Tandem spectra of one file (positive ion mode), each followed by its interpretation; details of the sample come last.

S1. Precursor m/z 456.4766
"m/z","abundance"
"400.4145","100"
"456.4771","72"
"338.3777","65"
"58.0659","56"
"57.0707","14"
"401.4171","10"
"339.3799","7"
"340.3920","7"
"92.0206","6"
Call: Ion C29H62NO2+, likely [M]+ of C29H62NO2; structure open. Retention 999 s.

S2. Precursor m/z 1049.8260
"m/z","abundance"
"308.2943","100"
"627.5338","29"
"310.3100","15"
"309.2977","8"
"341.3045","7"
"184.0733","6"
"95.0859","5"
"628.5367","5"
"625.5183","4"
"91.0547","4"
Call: Best ion formula, uncertain: C61H114N2O9P+. This ion alone may not settle the call. Retention 999 s.

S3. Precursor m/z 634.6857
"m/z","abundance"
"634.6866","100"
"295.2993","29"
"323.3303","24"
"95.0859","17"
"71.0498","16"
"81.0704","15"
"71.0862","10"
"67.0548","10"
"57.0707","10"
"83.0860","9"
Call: Small ions: 95.0859 C7H11+, 83.0860 C6H11+, 81.0704 C6H9+, 71.0862 C5H11+, 71.0498 C4H7O+, 67.0548 C5H7+. Retention 1001 s.

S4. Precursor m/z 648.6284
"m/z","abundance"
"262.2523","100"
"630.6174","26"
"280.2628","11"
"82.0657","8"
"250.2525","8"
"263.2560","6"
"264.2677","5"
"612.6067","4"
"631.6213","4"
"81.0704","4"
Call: Composition C42H82NO3+; not identified further. Retention 1001 s.

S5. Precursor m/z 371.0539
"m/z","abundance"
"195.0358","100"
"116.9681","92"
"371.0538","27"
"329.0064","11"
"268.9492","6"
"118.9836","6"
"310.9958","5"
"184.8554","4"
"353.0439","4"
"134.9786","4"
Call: Reads as metal adduct ion. Retention 1001 s.

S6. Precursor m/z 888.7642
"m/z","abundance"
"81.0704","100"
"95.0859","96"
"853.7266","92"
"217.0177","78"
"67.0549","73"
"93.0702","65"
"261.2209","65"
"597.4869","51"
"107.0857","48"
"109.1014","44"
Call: Best ion formula, uncertain: C55H102NO7+. Retention 1002 s.
Peaks:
  67.0549 C5H7+
  81.0704 C6H9+
  93.0702 C7H9+
  95.0859 C7H11+
  107.0857 C8H11+
  109.1014 C8H13+

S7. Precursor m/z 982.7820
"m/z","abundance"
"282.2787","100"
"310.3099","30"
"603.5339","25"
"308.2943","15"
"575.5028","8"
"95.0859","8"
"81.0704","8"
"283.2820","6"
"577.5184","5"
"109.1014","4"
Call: Best ion formula, uncertain: C57H109NO9P+. Retention 1002 s.

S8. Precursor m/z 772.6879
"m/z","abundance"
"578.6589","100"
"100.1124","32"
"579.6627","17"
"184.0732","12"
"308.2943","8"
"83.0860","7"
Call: Small ions: 100.1124 C6H14N+, 83.0860 C6H11+. Retention 1002 s.

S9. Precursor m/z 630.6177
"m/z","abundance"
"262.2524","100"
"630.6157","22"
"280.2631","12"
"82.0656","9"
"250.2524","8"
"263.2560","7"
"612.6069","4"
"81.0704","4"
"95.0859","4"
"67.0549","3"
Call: Composition C42H80NO2+; not identified further. Retention 1002 s.

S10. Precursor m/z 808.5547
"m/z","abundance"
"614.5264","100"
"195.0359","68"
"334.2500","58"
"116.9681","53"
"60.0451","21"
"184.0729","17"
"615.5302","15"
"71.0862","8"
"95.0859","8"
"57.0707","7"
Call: Small ions: 95.0859 C7H11+, 71.0862 C5H11+. Retention 1002 s.

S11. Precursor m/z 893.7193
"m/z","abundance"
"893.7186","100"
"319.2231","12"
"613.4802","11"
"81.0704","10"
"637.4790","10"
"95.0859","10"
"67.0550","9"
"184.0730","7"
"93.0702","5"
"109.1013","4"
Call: Small ions: 109.1013 C8H13+, 95.0859 C7H11+, 93.0702 C7H9+, 81.0704 C6H9+. Retention 1003 s.

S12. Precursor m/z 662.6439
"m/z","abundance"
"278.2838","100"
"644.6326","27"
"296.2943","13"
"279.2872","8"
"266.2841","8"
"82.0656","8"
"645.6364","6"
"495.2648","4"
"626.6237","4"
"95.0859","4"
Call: Composition C43H84NO3+; not identified further. Retention 1003 s.

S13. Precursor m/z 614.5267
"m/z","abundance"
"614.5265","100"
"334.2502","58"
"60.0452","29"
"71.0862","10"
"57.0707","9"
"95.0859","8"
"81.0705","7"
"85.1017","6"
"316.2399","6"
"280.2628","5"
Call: Small ions: 95.0859 C7H11+, 85.1017 C6H13+, 81.0705 C6H9+, 71.0862 C5H11+. Retention 1003 s.

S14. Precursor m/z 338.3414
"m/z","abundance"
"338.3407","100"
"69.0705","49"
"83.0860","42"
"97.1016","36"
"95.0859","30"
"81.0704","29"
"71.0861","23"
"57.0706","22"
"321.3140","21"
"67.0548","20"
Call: Ion C22H44NO+, likely [M+H]+ of C22H43NO; structure open. Likely class: Fatty Acyls. Retention 1004 s.
Peaks:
  57.0706 C4H9+
  67.0548 C5H7+
  69.0705 C5H9+
  71.0861 C5H11+
  81.0704 C6H9+
  83.0860 C6H11+
  95.0859 C7H11+
  97.1016 C7H13+
  338.3407 C22H44NO+ (precursor)

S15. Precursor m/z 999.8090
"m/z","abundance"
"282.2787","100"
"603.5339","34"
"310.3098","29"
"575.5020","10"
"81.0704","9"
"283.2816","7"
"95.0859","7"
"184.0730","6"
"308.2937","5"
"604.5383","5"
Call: Small ions: 95.0859 C7H11+, 81.0704 C6H9+. Retention 1004 s.

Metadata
Source: Homo sapiens
MS platform: Q-Exactive MS
Study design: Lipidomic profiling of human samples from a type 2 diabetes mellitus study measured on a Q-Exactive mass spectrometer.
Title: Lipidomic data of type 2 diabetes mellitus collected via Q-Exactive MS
Tags: metabolomics
Accession: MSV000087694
